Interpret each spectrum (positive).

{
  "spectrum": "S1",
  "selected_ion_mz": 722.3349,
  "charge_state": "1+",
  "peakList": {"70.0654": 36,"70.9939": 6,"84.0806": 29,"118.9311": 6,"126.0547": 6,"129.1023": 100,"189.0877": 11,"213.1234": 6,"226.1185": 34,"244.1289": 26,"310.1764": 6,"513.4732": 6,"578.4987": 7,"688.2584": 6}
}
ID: Ion C32H48N7O12+, likely [M+H]+ of C32H47N7O12; structure open. RT = 2.1 min.
Annotated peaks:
70.0654 C4H8N+
84.0806 C5H10N+
126.0547 C6H8NO2+
129.1023 C6H13N2O+
213.1234 C10H17N2O3+
226.1185 C10H16N3O3+
244.1289 C10H18N3O4+
Ranked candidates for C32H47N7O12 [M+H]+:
13% NCCCCC(NC(=O)C(CC(=O)O)NC(=O)C(CCC(=O)O)NC(=O)C(N)CO)C(=O)N1CCCC1C(=O)NC(Cc1ccccc1)C(=O)O
87% other

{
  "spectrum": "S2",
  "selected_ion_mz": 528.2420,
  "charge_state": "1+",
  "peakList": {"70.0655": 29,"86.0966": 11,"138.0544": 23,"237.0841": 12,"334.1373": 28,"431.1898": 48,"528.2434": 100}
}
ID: Ion formula probably C24H35N5NaO7+. RT = 2.1 min.
Annotated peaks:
70.0655 C4H8N+
86.0966 C5H12N+
138.0544 C7H8NO2+
237.0841 C9H14N2NaO4+
334.1373 C14H21N3NaO5+ (C10H14N2O2 lost)
431.1898 C19H28N4NaO6+ (C5H7NO lost)
528.2434 precursor

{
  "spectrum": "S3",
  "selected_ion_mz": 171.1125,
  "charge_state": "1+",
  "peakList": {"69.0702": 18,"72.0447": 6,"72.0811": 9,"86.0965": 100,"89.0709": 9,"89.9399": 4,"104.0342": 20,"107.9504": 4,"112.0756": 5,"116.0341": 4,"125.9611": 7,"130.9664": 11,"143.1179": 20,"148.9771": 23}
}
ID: Ion C8H15N2O2+, likely [M+H]+ of C8H14N2O2; structure open. RT = 2.1 min.
Annotated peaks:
69.0702 C5H9+ (C3H6N2O2 lost)
72.0447 C3H6NO+ (C5H9NO lost)
72.0811 C4H10N+ (C4H5NO2 lost)
86.0965 C5H12N+ (C3H3NO2 lost)
89.0709 C3H9N2O+ (C5H6O lost)
112.0756 C6H10NO+ (C2H5NO lost)
143.1179 C7H15N2O+ (CO lost)
Ranked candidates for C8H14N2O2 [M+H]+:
6% 2-methyl-5-propan-2-yl-2,5-dihydropyrazine-3,6-diol, CC1N=C(O)C(C(C)C)N=C1O
4% 3-(2-methylpropyl)piperazine-2,5-dione, CC(C)CC1NC(=O)CNC1=O
90% other

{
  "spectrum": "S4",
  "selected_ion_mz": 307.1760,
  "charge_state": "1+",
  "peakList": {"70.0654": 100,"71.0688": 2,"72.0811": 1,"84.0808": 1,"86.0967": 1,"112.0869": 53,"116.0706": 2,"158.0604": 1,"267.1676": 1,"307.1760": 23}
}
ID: Formula candidates: C15H23N4O3+ (91% of fragment height). The first would be C15H22N4O3 as [M+H]+. If C15H23N4O3+: fragments: 112.0869 C5H10N3+, 70.0654 C4H8N+. RT = 2.1 min

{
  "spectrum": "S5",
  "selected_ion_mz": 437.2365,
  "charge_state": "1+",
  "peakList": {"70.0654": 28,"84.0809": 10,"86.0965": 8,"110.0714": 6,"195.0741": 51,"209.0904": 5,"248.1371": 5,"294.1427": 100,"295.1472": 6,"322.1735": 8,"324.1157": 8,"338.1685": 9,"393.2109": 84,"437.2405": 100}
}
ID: Fragments with one fitting formula: 110.0714 C5H8N3+, 86.0965 C5H12N+, 84.0809 C5H10N+, 70.0654 C4H8N+. Commonly read as 70.0654 (proline immonium), though other structures fit. RT = 2.1 min

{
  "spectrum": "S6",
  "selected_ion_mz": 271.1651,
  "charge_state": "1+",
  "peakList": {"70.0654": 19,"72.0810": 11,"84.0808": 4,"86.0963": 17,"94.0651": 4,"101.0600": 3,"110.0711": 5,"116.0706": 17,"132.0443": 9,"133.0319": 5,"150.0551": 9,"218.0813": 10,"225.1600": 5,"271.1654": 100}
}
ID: Ion C13H23N2O4+, likely [M+H]+ of C13H22N2O4; structure open. RT = 2.2 min.
Annotated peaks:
70.0654 C4H8N+
72.0810 C4H10N+ (C9H13NO4 lost)
84.0808 C5H10N+ (C8H13NO4 lost)
86.0963 C5H12N+ (C8H11NO4 lost)
94.0651 C6H8N+ (C7H15NO4 lost)
101.0600 C5H9O2+ (C8H14N2O2 lost)
116.0706 C5H10NO2+ (C8H13NO2 lost)
132.0443 C8H6NO+ (C5H17NO3 lost)
225.1600 C12H21N2O2+ (CH2O2 lost)
271.1654 precursor
Ranked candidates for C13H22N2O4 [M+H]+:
29% CC(=O)NC(CC(C)C)C(=O)N1CCCC1C(=O)O
71% other

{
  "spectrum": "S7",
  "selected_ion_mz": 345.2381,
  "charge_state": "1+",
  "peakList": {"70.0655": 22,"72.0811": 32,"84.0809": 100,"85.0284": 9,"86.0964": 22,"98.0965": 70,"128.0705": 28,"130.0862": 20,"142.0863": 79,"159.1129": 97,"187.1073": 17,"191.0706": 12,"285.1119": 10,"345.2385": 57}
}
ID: Formula candidates: C17H33N2O5+ (85% of fragment height). The first would be C17H32N2O5 as [M+H]+. If C17H33N2O5+: assigned ions: 187.1073 C8H15N2O3+, 159.1129 C7H15N2O2+, 142.0863 C7H12NO2+, 130.0862 C6H12NO2+, 128.0705 C6H10NO2+, 98.0965 C6H12N+, 86.0964 C5H12N+, 85.0284 C4H5O2+, 84.0809 C5H10N+, 72.0811 C4H10N+, 70.0655 C4H8N+. RT = 2.2 min

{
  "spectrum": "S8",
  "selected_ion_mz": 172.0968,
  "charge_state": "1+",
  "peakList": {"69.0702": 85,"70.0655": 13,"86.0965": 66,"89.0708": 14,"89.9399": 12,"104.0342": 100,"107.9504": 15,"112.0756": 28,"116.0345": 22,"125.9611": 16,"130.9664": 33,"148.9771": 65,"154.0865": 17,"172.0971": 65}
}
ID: Ion C8H14NO3+, likely [M+H]+ of C8H13NO3; structure open. RT = 2.2 min.
Annotated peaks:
69.0702 C5H9+ (C3H5NO3 lost)
70.0655 C4H8N+ (C4H6O3 lost)
86.0965 C5H12N+ (C3H2O3 lost)
104.0342 C3H6NO3+ (C5H8 lost)
112.0756 C6H10NO+ (C2H4O2 lost)
116.0345 C4H6NO3+ (C4H8 lost)
154.0865 C8H12NO2+ (H2O lost)
172.0971 precursor

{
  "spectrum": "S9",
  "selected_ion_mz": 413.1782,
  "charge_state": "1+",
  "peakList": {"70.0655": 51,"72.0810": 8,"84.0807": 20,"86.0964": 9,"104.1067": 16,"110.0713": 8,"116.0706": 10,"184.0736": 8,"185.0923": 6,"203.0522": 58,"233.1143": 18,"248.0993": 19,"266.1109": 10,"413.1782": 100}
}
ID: Ion formula probably C16H30KN4O6+. Another ion of the same compound would help confirm this. RT = 2.2 min.
Annotated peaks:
70.0655 C4H8N+
72.0810 C4H10N+
84.0807 C5H10N+
86.0964 C5H12N+
104.1067 C5H14NO+
110.0713 C5H8N3+
116.0706 C5H10NO2+
184.0736 C7H15KNO2+
185.0923 C8H13N2O3+
413.1782 precursor

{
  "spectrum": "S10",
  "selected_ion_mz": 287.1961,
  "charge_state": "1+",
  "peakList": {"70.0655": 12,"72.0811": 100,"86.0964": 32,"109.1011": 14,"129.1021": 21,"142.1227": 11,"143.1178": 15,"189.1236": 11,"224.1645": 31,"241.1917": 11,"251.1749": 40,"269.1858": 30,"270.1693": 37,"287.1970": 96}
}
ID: Tentatively the lipid FA 10:2;O3 amide of putrescine (C14H26N2O4, [M+H]+). RT = 2.2 min.
Annotated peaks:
70.0655 C4H8N+
72.0811 C4H10N+
86.0964 C5H12N+
109.1011 C8H13+ (C6H14N2O4 lost)
129.1021 C6H13N2O+ (C8H14O3 lost)
142.1227 C8H16NO+ (C6H11NO3 lost)
143.1178 C7H15N2O+ (C7H12O3 lost)
189.1236 C8H17N2O3+ (C6H10O lost)
224.1645 C13H22NO2+ (CH5NO2 lost)
241.1917 C13H25N2O2+ (CH2O2 lost)
251.1749 C14H23N2O2+ (2 H2O lost)
269.1858 C14H25N2O3+ (H2O lost)
270.1693 C14H24NO4+ (NH3 lost)
287.1970 precursor

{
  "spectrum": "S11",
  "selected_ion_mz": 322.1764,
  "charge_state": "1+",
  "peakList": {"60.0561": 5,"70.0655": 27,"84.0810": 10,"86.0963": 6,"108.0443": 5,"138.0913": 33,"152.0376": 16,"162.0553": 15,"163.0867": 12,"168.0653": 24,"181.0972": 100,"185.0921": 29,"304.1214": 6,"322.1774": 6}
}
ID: Ion formula probably C16H24N3O4+. This spectrum alone may not be enough to confirm it. RT = 2.2 min.
Annotated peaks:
70.0655 C4H8N+
84.0810 C5H10N+
86.0963 C5H12N+
108.0443 C6H6NO+
138.0913 C8H12NO+ (C8H12N2O3 lost)
162.0553 C9H8NO2+ (C7H16N2O2 lost)
163.0867 C9H11N2O+ (C7H13NO3 lost)
168.0653 C8H10NO3+ (C8H14N2O lost)
181.0972 C9H13N2O2+ (C7H11NO2 lost)
185.0921 C8H13N2O3+ (C8H11NO lost)
322.1774 precursor

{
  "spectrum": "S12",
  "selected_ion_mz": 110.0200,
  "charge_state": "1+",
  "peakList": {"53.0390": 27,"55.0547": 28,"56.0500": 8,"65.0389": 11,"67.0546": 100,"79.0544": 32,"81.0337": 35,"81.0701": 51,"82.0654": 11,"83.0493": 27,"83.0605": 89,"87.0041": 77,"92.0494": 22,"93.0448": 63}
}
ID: Probably not a sample metabolite as such: magnesium adduct ion, MgC2H4N3O+. A better scan would help confirm this. RT = 2.2 min

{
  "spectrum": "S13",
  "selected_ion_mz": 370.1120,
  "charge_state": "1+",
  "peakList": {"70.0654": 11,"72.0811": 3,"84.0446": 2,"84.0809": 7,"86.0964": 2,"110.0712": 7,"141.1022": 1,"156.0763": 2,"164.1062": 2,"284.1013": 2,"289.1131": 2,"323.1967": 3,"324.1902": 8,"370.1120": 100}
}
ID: Fragments with one fitting formula: 156.0763 C6H10N3O2+, 141.1022 C7H13N2O+, 110.0712 C5H8N3+, 86.0964 C5H12N+, 84.0809 C5H10N+, 84.0446 C4H6NO+, 72.0811 C4H10N+, 70.0654 C4H8N+. Commonly read as 110.0712 (histidine immonium), 86.0964 (leucine or isoleucine immonium), 84.0809 (lysine or pipecolate immonium), though other structures fit. RT = 2.2 min

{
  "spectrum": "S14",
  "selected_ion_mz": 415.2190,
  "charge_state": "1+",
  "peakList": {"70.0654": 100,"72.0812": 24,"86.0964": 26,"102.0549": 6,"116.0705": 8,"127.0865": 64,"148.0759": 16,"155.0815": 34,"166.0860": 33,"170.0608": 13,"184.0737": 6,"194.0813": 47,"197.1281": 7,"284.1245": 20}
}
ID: Ion formula probably C18H31N4O7+. RT = 2.2 min.
Annotated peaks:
70.0654 C4H8N+
72.0812 C4H10N+
86.0964 C5H12N+
102.0549 C4H8NO2+
116.0705 C5H10NO2+
127.0865 C6H11N2O+
148.0759 C9H10NO+
155.0815 C7H11N2O2+
166.0860 C9H12NO2+
170.0608 C11H8NO+
194.0813 C10H12NO3+
197.1281 C10H17N2O2+
284.1245 C12H18N3O5+ (C6H13NO2 lost)

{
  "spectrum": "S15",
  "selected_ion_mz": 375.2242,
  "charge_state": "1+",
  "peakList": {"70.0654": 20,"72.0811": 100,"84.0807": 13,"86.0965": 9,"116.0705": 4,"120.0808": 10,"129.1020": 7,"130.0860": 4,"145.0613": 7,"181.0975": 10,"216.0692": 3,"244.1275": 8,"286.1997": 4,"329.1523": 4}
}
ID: Ion C16H31N4O6+, likely [M+H]+ of C16H30N4O6; structure open. RT = 2.2 min.
Annotated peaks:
70.0654 C4H8N+
72.0811 C4H10N+
84.0807 C5H10N+
86.0965 C5H12N+
120.0808 C8H10N+
129.1020 C6H13N2O+
130.0860 C6H12NO2+
145.0613 C5H9N2O3+
181.0975 C9H13N2O2+ (C7H18N2O4 lost)

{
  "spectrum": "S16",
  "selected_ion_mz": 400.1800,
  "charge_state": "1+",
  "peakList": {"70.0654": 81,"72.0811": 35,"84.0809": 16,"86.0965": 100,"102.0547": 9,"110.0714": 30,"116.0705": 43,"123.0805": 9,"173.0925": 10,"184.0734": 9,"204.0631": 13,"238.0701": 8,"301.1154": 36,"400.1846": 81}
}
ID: Fragments with one fitting formula: 123.0805 C8H11O+, 116.0705 C5H10NO2+, 110.0714 C5H8N3+, 102.0547 C4H8NO2+, 86.0965 C5H12N+, 84.0809 C5H10N+, 72.0811 C4H10N+, 70.0654 C4H8N+. Commonly read as 110.0714 (histidine immonium), 84.0809 (lysine or pipecolate immonium), 70.0654 (proline immonium), though other structures fit. RT = 2.2 min

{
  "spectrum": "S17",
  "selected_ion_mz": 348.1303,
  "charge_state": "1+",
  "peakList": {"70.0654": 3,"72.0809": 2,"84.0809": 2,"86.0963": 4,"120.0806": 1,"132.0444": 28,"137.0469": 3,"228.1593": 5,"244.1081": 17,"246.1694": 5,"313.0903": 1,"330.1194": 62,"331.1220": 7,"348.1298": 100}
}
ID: Losses from the precursor: H2O to 330.1194. Fragments with one fitting formula: 86.0963 C5H12N+, 70.0654 C4H8N+. RT = 2.2 min

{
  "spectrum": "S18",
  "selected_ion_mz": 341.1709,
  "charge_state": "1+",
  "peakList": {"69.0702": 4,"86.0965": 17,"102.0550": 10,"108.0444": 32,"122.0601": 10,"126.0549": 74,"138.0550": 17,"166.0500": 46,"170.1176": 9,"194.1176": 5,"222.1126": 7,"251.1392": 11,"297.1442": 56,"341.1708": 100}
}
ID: Reads as metal adduct ion. RT = 2.2 min

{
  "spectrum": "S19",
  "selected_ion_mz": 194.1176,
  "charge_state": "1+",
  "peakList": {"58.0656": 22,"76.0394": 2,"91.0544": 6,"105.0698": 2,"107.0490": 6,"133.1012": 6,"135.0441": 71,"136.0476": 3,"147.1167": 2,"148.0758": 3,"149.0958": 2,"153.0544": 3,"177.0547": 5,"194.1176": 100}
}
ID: [M]+ of C11H16NO2; a weak lead is (4-carboxyphenyl)methyl-trimethylazanium, C[N+](C)(C)Cc1ccc(C(=O)O)cc1 or something close to it. RT = 2.2 min.
Annotated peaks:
58.0656 C3H8N+ (C8H8O2 lost)
91.0544 C7H7+ (C4H9NO2 lost)
107.0490 C7H7O+ (C4H9NO lost)
133.1012 C10H13+ (CH3NO2 lost)
135.0441 C8H7O2+ (C3H9N lost)
194.1176 precursor
Ranked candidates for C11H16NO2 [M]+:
33% (4-carboxyphenyl)methyl-trimethylazanium, C[N+](C)(C)Cc1ccc(C(=O)O)cc1
6% (3-carboxyphenyl)methyl-trimethylazanium, C[N+](C)(C)Cc1cccc(C(=O)O)c1
61% other

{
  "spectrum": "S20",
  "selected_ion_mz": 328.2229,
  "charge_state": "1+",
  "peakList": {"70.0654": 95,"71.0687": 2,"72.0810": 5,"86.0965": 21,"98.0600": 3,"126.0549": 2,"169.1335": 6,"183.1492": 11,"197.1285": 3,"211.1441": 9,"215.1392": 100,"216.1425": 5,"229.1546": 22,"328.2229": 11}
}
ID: [M+H]+ of C16H29N3O4; a weak lead is CCC(C)C(NC(=O)C1CCCN1C(=O)C(N)C(C)C)C(=O)O or something close to it. RT = 2.2 min.
Annotated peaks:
70.0654 C4H8N+
72.0810 C4H10N+
86.0965 C5H12N+
169.1335 C9H17N2O+ (C7H13NO3 lost)
183.1492 C10H19N2O+ (C6H11NO3 lost)
211.1441 C11H19N2O2+ (C5H11NO2 lost)
215.1392 C10H19N2O3+ (C6H11NO lost)
229.1546 C11H21N2O3+ (C5H9NO lost)
328.2229 precursor
Ranked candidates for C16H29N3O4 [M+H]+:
28% Ile-Pro-Val, CCC(C)C(N)C(=O)N1CCCC1C(=O)NC(C(=O)O)C(C)C
10% Leu-Pro-Val, CC(C)CC(N)C(=O)N1CCCC1C(=O)NC(C(=O)O)C(C)C
3% CCC(C)C(NC(=O)C1CCCN1C(=O)C(N)C(C)C)C(=O)O
59% other

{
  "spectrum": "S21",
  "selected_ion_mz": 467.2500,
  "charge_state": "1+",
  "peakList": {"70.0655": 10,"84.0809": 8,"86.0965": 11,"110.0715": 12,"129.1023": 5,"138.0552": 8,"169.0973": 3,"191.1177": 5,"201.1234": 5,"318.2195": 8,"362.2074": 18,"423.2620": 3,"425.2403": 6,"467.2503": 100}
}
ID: Ion formula probably C22H35N4O7+. RT = 2.2 min.
Annotated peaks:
70.0655 C4H8N+
84.0809 C5H10N+
86.0965 C5H12N+
110.0715 C5H8N3+
129.1023 C6H13N2O+
138.0552 C7H8NO2+
169.0973 C8H13N2O2+
191.1177 C11H15N2O+
201.1234 C9H17N2O3+
318.2195 C20H30O3+•
362.2074 C19H28N3O4+ (C3H7NO3 lost)
423.2620 C21H35N4O5+ (CO2 lost)
425.2403 C20H33N4O6+ (C2H2O lost)
467.2503 precursor

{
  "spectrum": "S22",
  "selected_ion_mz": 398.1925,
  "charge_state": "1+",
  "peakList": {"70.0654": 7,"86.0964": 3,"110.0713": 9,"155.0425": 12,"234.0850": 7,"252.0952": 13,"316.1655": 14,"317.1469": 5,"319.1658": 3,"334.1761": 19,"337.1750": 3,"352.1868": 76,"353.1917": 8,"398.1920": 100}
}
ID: Ion formula probably C18H28N3O7+. RT = 2.2 min.
Annotated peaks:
70.0654 C4H8N+
110.0713 C5H8N3+
316.1655 C17H22N3O3+ (CH6O4 lost)
319.1658 C17H23N2O4+ (CH5NO3 lost)
334.1761 C17H24N3O4+ (CH2O2 + H2O lost)
337.1750 C17H25N2O5+ (CH3NO2 lost)
352.1868 C17H26N3O5+ (CH2O2 lost)
398.1920 precursor

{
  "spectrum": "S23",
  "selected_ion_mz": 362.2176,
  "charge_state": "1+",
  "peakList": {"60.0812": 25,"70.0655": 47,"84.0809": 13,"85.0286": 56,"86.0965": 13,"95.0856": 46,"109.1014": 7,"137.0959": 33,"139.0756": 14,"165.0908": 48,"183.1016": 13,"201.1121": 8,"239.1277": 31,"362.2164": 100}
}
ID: Likely the lipid CAR 10:1;O3 (C17H31NO7, [M+H]+). RT = 2.3 min.
Annotated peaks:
60.0812 C3H10N+
70.0655 C4H8N+
84.0809 C5H10N+
85.0286 C4H5O2+
86.0965 C5H12N+
95.0856 C7H11+
109.1014 C8H13+
137.0959 C9H13O+
139.0756 C8H11O2+
165.0908 C10H13O2+ (C7H19NO5 lost)
183.1016 C10H15O3+ (C7H17NO4 lost)
201.1121 C10H17O4+ (C7H15NO3 lost)
362.2164 precursor

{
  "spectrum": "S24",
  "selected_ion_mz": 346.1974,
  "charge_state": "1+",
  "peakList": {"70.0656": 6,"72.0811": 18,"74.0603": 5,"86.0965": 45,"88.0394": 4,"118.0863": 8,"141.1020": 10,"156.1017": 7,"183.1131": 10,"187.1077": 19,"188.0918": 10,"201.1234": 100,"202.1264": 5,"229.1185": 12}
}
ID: [M+H]+ of C15H27N3O6; a weak lead is Asp-Leu-Val, CC(C)CC(NC(=O)C(N)CC(=O)O)C(=O)NC(C(=O)O)C(C)C or something close to it. RT = 2.3 min.
Annotated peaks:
70.0656 C4H8N+
72.0811 C4H10N+
74.0603 C3H8NO+
86.0965 C5H12N+
88.0394 C3H6NO2+
118.0863 C5H12NO2+
141.1020 C7H13N2O+
156.1017 C8H14NO2+ (C7H14N2O4 lost)
183.1131 C9H15N2O2+ (C6H13NO4 lost)
187.1077 C8H15N2O3+ (C7H13NO3 lost)
188.0918 C8H14NO4+ (C7H14N2O2 lost)
201.1234 C9H17N2O3+ (C6H11NO3 lost)
229.1185 C10H17N2O4+ (C5H11NO2 lost)
Ranked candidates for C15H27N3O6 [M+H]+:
8% Asp-Leu-Val, CC(C)CC(NC(=O)C(N)CC(=O)O)C(=O)NC(C(=O)O)C(C)C
7% Asp-Ile-Val, CCC(C)C(NC(=O)C(N)CC(=O)O)C(=O)NC(C(=O)O)C(C)C
85% other

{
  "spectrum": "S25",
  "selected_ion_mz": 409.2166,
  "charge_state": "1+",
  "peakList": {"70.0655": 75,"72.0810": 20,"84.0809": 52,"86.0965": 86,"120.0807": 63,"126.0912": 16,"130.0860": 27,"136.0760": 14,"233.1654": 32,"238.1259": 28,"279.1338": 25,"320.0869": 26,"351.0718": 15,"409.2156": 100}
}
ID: Formula candidates: C17H33N2O9+ (67% of fragment height). Fragments with one fitting formula: 136.0760 C8H10NO+, 126.0912 C7H12NO+, 120.0807 C8H10N+, 86.0965 C5H12N+, 84.0809 C5H10N+, 72.0810 C4H10N+, 70.0655 C4H8N+. Commonly read as 136.0760 (tyrosine immonium), 120.0807 (phenylalanine immonium), 86.0965 (leucine or isoleucine immonium), though other structures fit. RT = 2.3 min

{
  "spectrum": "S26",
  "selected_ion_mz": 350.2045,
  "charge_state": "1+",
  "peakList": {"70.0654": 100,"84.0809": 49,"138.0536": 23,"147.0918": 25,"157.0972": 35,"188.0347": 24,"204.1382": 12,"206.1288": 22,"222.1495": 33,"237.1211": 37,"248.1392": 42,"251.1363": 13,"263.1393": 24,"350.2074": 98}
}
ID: Fragments with one fitting formula: 157.0972 C7H13N2O2+, 147.0918 C9H11N2+, 84.0809 C5H10N+, 70.0654 C4H8N+. Commonly read as 84.0809 (lysine or pipecolate immonium), 70.0654 (proline immonium), though other structures fit. RT = 2.3 min

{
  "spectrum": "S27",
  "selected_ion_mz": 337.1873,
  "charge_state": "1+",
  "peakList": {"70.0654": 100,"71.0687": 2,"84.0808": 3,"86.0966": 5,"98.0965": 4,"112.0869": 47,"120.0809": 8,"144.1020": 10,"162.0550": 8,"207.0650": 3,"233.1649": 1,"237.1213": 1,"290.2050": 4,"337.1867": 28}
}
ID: Ion formula probably C16H25N4O4+. Another ion of the same compound would help confirm this. RT = 2.3 min.
Annotated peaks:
70.0654 C4H8N+
86.0966 C5H12N+
112.0869 C5H10N3+
120.0809 C8H10N+
144.1020 C7H14NO2+ (C9H11N3O2 lost)
162.0550 C9H8NO2+ (C7H17N3O2 lost)
337.1867 precursor

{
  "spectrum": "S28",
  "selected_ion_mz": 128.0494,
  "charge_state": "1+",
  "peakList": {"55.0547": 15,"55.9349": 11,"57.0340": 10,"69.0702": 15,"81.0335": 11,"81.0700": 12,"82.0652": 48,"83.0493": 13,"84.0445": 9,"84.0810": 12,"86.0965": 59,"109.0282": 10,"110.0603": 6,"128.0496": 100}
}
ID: No annotation. RT = 2.3 min

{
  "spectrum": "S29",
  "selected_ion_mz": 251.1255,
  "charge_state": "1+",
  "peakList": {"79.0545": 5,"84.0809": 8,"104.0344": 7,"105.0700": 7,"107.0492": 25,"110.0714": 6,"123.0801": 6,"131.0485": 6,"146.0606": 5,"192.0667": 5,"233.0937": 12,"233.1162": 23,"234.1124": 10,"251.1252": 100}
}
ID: Losses from the precursor: H2O to 233.1162. Fragments with one fitting formula: 110.0714 C5H8N3+, 104.0344 C3H6NO3+, 84.0809 C5H10N+, 79.0545 C6H7+. Commonly read as 110.0714 (histidine immonium), 84.0809 (lysine or pipecolate immonium), though other structures fit. RT = 2.3 min

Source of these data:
Organism or sample type: Homo sapiens
Instrument: Q Exactive
Study design: A practice dataset for characterizing human fecal extracts. Feces were resuspended in different solvents (acetonitrile or methanol) at two concentrations (5 and 50), with solvent controls, blank injections, washes and a standard mix.
Preparation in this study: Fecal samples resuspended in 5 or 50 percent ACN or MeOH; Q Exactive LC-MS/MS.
This injection: material: feces; extract: 5% acetonitrile
Data set: Fecal characterization test dataset
